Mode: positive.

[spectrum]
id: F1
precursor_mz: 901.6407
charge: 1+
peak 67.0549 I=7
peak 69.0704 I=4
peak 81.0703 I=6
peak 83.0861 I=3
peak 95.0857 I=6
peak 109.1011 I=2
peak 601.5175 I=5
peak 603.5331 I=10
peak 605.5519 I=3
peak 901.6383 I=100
Fragments with one fitting formula: 109.1011 C8H13+, 95.0857 C7H11+, 83.0861 C6H11+, 81.0703 C6H9+, 69.0704 C5H9+, 67.0549 C5H7+. Formula: undetermined. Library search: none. Retention time: 5.4 min.

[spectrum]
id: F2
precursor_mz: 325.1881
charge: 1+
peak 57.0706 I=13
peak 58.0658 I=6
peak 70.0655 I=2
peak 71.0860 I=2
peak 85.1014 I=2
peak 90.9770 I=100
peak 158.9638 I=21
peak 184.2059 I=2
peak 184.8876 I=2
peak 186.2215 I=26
Fragments with one fitting formula: 58.0658 C3H8N+, 57.0706 C4H9+. Formula: undetermined. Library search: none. Retention time: 5.4 min.

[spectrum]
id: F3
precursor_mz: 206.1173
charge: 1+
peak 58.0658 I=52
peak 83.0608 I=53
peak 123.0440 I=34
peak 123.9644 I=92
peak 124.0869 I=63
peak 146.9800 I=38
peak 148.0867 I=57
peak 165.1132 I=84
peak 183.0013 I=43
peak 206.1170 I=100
Tentative composition C12H16NO2+. The call may need more than this one scan. Retention time: 5.5 min.

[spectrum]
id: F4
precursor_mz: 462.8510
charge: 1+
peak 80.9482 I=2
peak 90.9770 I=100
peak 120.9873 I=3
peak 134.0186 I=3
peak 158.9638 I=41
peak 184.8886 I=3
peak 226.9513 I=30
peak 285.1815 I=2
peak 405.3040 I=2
Reads as salt cluster ion (C4H8O10Cl2Na6K+). (p = 0.87). Retention time: 5.5 min.

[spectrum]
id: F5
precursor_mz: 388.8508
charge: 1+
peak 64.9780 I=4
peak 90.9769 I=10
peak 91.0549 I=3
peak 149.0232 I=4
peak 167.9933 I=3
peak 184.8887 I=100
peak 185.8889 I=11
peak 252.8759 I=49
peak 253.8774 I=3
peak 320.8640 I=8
Reads as inorganic or metal-containing ion. (p = 0.80). Retention time: 5.6 min.

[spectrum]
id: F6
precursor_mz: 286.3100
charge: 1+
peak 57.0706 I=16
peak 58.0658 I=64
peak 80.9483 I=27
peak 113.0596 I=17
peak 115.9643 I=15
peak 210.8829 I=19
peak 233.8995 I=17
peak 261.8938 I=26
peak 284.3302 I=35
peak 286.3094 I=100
Tentative composition C18H40NO+. The call may need more than this one scan. Retention time: 5.6 min.

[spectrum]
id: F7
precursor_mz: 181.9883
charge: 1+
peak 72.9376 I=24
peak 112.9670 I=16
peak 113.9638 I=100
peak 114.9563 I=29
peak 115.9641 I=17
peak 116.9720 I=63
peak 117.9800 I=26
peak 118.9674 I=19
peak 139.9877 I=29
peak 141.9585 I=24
Reads as inorganic or metal-containing ion. (p = 0.80). Retention time: 5.6 min.

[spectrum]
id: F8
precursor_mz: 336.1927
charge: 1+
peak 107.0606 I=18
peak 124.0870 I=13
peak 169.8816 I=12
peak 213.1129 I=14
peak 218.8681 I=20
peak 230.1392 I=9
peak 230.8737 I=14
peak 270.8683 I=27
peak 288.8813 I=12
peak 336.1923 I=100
Fragments with one fitting formula: 124.0870 C6H10N3+, 107.0606 C6H7N2+. Formula: undetermined. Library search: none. Retention time: 5.6 min.

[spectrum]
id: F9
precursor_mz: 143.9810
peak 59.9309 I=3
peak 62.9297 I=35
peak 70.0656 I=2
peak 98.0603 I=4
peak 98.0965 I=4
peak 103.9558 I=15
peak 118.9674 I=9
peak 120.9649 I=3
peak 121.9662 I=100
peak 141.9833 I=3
Reads as inorganic or metal-containing ion. (p = 0.80). Retention time: 5.7 min.

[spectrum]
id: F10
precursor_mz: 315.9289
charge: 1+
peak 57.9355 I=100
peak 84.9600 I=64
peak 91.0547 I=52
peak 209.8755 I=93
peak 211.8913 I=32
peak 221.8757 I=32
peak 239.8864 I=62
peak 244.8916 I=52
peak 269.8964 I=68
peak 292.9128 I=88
Fragments with one fitting formula: 91.0547 C7H7+. Often a marker: 91.0547 (benzyl or tropylium); isomers are possible. Formula: undetermined. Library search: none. Retention time: 5.7 min.

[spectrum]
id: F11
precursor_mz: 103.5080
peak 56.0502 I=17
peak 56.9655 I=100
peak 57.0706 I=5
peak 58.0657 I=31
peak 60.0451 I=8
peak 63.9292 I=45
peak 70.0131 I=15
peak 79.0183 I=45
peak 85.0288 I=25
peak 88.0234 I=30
Formula: undetermined. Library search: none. Retention time: 5.8 min.

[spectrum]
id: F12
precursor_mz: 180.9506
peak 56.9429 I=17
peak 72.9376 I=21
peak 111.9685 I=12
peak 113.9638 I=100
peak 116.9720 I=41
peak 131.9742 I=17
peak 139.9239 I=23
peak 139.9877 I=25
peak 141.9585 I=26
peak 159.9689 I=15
Reads as inorganic or metal-containing ion. (p = 0.80). Retention time: 5.8 min.

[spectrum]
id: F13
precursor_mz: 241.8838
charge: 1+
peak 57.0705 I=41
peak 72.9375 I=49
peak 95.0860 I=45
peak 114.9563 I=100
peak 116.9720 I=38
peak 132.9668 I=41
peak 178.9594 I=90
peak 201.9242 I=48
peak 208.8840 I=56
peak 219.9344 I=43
Reads as inorganic or metal-containing ion. (p = 0.80). Retention time: 5.8 min.

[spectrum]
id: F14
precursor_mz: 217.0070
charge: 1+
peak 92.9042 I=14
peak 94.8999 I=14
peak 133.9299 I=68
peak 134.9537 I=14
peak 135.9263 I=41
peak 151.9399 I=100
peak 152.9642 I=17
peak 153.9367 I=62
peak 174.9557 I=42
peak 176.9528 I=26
Reads as inorganic or metal-containing ion. (p = 0.80). Retention time: 5.8 min.

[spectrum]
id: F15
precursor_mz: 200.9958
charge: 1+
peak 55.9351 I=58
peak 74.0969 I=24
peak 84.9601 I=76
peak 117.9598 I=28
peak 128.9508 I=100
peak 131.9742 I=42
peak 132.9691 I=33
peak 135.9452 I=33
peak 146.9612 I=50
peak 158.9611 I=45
Reads as inorganic or metal-containing ion. (p = 0.80). Retention time: 5.9 min.

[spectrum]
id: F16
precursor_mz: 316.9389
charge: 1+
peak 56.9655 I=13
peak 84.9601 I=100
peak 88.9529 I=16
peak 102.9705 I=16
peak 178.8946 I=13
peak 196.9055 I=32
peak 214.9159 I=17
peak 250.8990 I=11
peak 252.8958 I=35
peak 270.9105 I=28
Reads as inorganic or metal-containing ion. (p = 0.80). Retention time: 5.9 min.

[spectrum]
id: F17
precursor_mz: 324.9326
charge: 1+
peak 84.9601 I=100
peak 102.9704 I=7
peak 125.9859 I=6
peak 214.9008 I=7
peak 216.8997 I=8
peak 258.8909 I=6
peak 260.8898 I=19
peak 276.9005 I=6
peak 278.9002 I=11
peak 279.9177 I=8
Reads as inorganic or metal-containing ion. (p = 0.80). Retention time: 5.9 min.

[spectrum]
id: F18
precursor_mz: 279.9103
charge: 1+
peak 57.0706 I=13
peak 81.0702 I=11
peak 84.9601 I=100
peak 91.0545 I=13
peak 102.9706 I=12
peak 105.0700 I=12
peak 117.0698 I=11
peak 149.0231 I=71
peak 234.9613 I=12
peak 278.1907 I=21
Reads as inorganic or metal-containing ion. (p = 0.80). Retention time: 6.0 min.

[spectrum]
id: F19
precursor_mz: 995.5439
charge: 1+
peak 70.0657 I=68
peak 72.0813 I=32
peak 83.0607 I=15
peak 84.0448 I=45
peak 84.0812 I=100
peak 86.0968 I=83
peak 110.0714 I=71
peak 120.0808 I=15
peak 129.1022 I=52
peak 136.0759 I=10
Fragments with one fitting formula: 136.0759 C8H10NO+, 129.1022 C6H13N2O+, 120.0808 C8H10N+, 110.0714 C5H8N3+, 86.0968 C5H12N+, 84.0812 C5H10N+, 84.0448 C4H6NO+, 83.0607 C4H7N2+, 72.0813 C4H10N+, 70.0657 C4H8N+. Often a marker: 120.0808 (phenylalanine immonium), 110.0714 (histidine immonium), 86.0968 (leucine or isoleucine immonium); isomers are possible. Formula: undetermined. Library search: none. Retention time: 6.0 min.

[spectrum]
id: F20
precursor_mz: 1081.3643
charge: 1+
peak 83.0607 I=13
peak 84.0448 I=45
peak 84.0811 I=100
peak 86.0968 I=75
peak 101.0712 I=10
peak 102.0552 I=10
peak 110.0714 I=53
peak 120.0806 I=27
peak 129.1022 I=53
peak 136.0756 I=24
Fragments with one fitting formula: 129.1022 C6H13N2O+, 120.0806 C8H10N+, 110.0714 C5H8N3+, 102.0552 C4H8NO2+, 101.0712 C4H9N2O+, 86.0968 C5H12N+, 84.0811 C5H10N+, 84.0448 C4H6NO+, 83.0607 C4H7N2+. Often a marker: 120.0806 (phenylalanine immonium), 110.0714 (histidine immonium), 86.0968 (leucine or isoleucine immonium); isomers are possible. Formula: undetermined. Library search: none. Retention time: 6.0 min.

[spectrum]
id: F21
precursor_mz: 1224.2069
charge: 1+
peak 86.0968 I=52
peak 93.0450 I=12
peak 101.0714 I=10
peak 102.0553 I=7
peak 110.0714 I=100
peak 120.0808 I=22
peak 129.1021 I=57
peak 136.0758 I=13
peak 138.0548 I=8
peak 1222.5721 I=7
Fragments with one fitting formula: 136.0758 C8H10NO+, 120.0808 C8H10N+, 110.0714 C5H8N3+, 102.0553 C4H8NO2+, 101.0714 C4H9N2O+, 93.0450 C5H5N2+, 86.0968 C5H12N+. Often a marker: 120.0808 (phenylalanine immonium), 110.0714 (histidine immonium), 86.0968 (leucine or isoleucine immonium); isomers are possible. Formula: undetermined. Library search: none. Retention time: 6.1 min.

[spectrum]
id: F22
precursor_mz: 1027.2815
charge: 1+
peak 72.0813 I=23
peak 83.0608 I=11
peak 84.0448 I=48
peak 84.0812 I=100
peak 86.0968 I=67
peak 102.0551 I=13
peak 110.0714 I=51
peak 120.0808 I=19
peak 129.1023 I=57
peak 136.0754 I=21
Fragments with one fitting formula: 129.1023 C6H13N2O+, 120.0808 C8H10N+, 110.0714 C5H8N3+, 102.0551 C4H8NO2+, 86.0968 C5H12N+, 84.0812 C5H10N+, 84.0448 C4H6NO+, 83.0608 C4H7N2+, 72.0813 C4H10N+. Often a marker: 120.0808 (phenylalanine immonium), 110.0714 (histidine immonium), 86.0968 (leucine or isoleucine immonium); isomers are possible. Formula: undetermined. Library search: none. Retention time: 6.1 min.

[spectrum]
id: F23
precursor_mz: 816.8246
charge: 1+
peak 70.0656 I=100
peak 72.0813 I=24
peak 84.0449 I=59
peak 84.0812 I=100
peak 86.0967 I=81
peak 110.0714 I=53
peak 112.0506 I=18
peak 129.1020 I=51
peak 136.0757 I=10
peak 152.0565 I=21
Fragments with one fitting formula: 136.0757 C8H10NO+, 112.0506 C4H6N3O+, 110.0714 C5H8N3+, 86.0967 C5H12N+, 84.0812 C5H10N+, 84.0449 C4H6NO+, 72.0813 C4H10N+, 70.0656 C4H8N+. Often a marker: 110.0714 (histidine immonium), 86.0967 (leucine or isoleucine immonium), 84.0812 (lysine or pipecolate immonium); isomers are possible. Formula: undetermined. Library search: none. Retention time: 6.1 min.

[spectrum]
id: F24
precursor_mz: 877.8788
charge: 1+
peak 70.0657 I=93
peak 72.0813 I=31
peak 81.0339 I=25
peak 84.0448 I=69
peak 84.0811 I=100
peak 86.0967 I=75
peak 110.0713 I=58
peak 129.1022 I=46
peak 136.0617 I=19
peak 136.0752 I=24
Fragments with one fitting formula: 136.0617 C5H6N5+, 129.1022 C6H13N2O+, 110.0713 C5H8N3+, 86.0967 C5H12N+, 84.0811 C5H10N+, 84.0448 C4H6NO+, 81.0339 C5H5O+, 72.0813 C4H10N+, 70.0657 C4H8N+. Often a marker: 136.0617 (protonated adenine), 110.0713 (histidine immonium), 86.0967 (leucine or isoleucine immonium); isomers are possible. Formula: undetermined. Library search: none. Retention time: 6.2 min.

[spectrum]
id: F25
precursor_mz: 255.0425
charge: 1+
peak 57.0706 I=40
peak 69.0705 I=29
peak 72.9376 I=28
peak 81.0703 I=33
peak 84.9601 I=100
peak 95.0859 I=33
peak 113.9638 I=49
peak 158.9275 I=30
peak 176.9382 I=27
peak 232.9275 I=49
Fragments with one fitting formula: 95.0859 C7H11+, 81.0703 C6H9+, 69.0705 C5H9+, 57.0706 C4H9+. Formula: undetermined. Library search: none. Retention time: 6.2 min.

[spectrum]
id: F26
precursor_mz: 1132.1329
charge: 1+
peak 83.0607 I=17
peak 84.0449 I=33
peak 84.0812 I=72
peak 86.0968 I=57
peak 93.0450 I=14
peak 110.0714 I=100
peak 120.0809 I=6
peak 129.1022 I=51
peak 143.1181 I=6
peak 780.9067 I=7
Fragments with one fitting formula: 143.1181 C7H15N2O+, 129.1022 C6H13N2O+, 120.0809 C8H10N+, 110.0714 C5H8N3+, 93.0450 C5H5N2+, 86.0968 C5H12N+, 84.0812 C5H10N+, 84.0449 C4H6NO+, 83.0607 C4H7N2+. Often a marker: 110.0714 (histidine immonium), 86.0968 (leucine or isoleucine immonium), 84.0812 (lysine or pipecolate immonium); isomers are possible. Formula: undetermined. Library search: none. Retention time: 6.2 min.

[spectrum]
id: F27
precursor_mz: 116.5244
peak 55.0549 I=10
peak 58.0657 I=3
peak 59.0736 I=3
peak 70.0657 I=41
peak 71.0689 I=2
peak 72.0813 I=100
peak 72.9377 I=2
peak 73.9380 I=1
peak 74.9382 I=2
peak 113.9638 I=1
Formula: undetermined. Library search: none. Retention time: 6.3 min.

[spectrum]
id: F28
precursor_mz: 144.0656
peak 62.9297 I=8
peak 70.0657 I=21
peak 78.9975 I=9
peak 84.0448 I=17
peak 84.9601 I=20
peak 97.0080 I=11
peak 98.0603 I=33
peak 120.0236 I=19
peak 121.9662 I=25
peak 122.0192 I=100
Composition C6H10NO3+; not identified further. A better scan would help confirm this. Some main peaks are unassigned, so the spectrum may be mixed. Retention time: 6.5 min.

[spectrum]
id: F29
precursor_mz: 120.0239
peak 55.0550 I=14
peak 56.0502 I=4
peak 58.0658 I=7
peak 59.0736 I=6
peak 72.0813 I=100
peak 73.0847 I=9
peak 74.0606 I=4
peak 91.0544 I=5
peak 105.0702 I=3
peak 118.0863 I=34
Fragments with one fitting formula: 55.0550 C4H7+. Formula: undetermined. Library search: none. Retention time: 6.6 min.

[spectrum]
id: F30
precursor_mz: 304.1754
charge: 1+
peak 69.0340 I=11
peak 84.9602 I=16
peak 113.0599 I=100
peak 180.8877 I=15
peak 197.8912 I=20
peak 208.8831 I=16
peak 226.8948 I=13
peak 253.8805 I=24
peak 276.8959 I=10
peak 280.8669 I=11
Tentatively C=C(C)C(=O)OCCOCCOCCOC(=O)C(=C)C (C14H22O6, [M+NH4]+). Some main peaks are unassigned, so the spectrum may be mixed. Retention time: 6.7 min.

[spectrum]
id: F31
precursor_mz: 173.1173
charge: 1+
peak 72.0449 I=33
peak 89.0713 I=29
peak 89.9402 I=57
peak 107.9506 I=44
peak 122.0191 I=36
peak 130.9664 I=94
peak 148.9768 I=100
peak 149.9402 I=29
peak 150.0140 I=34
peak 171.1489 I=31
Formula: undetermined. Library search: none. Retention time: 6.9 min.

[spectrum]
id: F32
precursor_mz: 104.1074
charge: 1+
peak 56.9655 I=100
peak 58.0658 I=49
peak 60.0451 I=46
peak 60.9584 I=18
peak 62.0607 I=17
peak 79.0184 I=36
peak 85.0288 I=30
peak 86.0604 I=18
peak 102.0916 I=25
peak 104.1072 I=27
Tentative composition C5H14NO+. Some main peaks are unassigned, so the spectrum may be mixed. Retention time: 7.0 min.

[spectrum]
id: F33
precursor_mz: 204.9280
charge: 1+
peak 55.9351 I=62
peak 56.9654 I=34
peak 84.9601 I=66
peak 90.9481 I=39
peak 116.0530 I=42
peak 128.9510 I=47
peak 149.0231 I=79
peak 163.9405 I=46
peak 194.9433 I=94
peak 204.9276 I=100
Formula: undetermined. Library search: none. Retention time: 7.1 min.

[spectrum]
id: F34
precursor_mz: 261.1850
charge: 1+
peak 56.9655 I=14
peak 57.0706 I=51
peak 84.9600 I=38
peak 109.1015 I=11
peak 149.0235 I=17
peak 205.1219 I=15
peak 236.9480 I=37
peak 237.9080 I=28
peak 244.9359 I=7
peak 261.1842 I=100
Tentative composition C17H25O2+. Retention time: 7.1 min.

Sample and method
MS platform: Q Exactive Plus
Study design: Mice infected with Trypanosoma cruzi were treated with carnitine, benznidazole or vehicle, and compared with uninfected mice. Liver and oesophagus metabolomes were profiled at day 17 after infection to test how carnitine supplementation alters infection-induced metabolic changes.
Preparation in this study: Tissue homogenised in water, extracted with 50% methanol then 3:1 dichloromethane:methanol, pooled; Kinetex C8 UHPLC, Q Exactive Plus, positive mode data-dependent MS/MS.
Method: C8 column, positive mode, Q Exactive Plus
Run type: pooled QC
Study: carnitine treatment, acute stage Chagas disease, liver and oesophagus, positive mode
